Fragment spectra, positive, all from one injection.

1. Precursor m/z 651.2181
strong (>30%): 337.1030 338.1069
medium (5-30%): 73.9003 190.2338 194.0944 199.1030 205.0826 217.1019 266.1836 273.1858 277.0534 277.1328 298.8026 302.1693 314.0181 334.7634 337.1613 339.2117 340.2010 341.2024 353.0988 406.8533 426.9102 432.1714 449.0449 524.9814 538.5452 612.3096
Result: Candidate ion formulas, none certain: C33H35N2O12+ (65% of fragment height). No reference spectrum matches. tR 5.8 min.

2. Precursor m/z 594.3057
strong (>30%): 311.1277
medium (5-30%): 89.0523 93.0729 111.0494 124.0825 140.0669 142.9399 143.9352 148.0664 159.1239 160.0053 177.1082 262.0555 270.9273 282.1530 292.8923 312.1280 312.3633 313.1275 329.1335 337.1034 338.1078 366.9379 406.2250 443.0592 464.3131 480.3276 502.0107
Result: Low-mass fragments fit 159.1239 C6H15N4O+. No formula scored well. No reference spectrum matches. tR 6.2 min.

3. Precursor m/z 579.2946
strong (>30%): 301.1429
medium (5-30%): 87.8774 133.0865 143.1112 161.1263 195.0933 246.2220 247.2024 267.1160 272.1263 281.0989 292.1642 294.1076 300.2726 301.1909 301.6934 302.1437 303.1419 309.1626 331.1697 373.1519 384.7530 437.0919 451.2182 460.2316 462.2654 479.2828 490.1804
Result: Low-mass fragments fit 133.0865 C6H13O3+. No formula scored well. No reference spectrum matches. tR 6.7 min.

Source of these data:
Organism listed for the study: Porites
Acquired on: maXis
Run details: method: maXis QTOF
Project: Coral Interface Metabolomics
